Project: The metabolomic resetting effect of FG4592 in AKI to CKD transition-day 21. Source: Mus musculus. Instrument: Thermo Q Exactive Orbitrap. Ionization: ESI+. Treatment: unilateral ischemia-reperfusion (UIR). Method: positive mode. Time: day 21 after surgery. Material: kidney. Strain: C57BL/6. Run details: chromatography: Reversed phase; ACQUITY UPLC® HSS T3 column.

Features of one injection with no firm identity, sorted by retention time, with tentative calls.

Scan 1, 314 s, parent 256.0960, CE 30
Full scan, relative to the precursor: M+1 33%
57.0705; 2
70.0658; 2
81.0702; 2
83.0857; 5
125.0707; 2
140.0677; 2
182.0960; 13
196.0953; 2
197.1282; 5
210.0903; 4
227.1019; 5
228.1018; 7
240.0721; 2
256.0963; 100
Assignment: Losses from the precursor: CO to 228.1018, CH2O2 to 210.0903, C2H2O3 to 182.0960. Tentative composition C15H14NO3+.

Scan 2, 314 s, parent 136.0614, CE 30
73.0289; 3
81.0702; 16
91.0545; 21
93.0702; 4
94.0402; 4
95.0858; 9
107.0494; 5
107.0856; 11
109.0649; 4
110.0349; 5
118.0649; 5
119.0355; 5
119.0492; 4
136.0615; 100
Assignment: Fragments: 119.0355 C5H3N4+, 94.0402 C4H4N3+. Tentative composition C5H6N5+. The spectrum may be mixed.

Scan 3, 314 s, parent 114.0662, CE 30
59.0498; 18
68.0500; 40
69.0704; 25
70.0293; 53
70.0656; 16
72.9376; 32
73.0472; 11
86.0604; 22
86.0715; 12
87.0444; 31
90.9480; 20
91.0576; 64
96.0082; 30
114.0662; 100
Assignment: Tentative composition C4H8N3O+. This spectrum alone may not be enough to confirm it. The spectrum may be mixed.

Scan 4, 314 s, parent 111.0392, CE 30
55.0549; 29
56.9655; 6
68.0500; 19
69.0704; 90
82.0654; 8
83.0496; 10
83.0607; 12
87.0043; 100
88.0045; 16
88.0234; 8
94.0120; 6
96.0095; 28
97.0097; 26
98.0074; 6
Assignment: Unknown. The spectrum may be mixed.

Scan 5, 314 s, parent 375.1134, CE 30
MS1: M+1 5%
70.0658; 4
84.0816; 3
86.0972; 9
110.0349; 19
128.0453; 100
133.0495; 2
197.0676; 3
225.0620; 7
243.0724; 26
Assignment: Losses from the precursor: C5H8O4 to 243.0724. Fragments: 243.0724 C8H11N4O5+, 225.0620 C8H9N4O4+, 128.0453 C4H6N3O2+, 110.0349 C4H4N3O+, 86.0972 C5H12N+. Likely Nc1c(C(=O)NC(CC(=O)O)C(=O)O)ncn1C1OC(CO)C(O)C1O (C13H18N4O9, [M+H]+). Likely class: Purine nucleosides.
Candidates for C13H18N4O9 [M+H]+, with the chance of each: Nc1c(C(=O)NC(CC(=O)O)C(=O)O)ncn1C1OC(CO)C(O)C1O 0.72 | not listed 0.28

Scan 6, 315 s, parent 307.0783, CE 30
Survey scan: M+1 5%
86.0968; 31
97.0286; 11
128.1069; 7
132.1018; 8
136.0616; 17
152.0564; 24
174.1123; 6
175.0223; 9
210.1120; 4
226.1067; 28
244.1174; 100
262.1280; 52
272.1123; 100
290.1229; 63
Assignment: By mass alone: 136.0616 C5H6N5+, 97.0286 C5H5O2+, 86.0968 C5H12N+. Often a marker: 136.0616 (protonated adenine), 86.0968 (leucine or isoleucine immonium); isomers are possible.

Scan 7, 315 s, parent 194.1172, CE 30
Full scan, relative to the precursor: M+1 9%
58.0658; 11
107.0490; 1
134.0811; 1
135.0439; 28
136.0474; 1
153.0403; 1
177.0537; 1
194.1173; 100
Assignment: Losses from the precursor: C3H9N to 135.0439. Tentatively (4-carboxyphenyl)methyl-trimethylazanium, C[N+](C)(C)Cc1ccc(C(=O)O)cc1 or a related isomer (C11H16NO2, [M]+).
Candidates for C11H16NO2 [M]+, with the chance of each: (4-carboxyphenyl)methyl-trimethylazanium, C[N+](C)(C)Cc1ccc(C(=O)O)cc1 0.44 | (3-carboxyphenyl)methyl-trimethylazanium, C[N+](C)(C)Cc1cccc(C(=O)O)c1 0.06 | not listed 0.50

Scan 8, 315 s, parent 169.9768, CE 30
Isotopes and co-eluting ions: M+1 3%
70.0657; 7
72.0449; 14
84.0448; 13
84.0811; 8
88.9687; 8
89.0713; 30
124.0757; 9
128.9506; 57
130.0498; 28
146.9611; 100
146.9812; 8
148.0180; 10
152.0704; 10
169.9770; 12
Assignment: Probably not a sample metabolite as such: iron adduct ion, FeC4H6N2O2+.
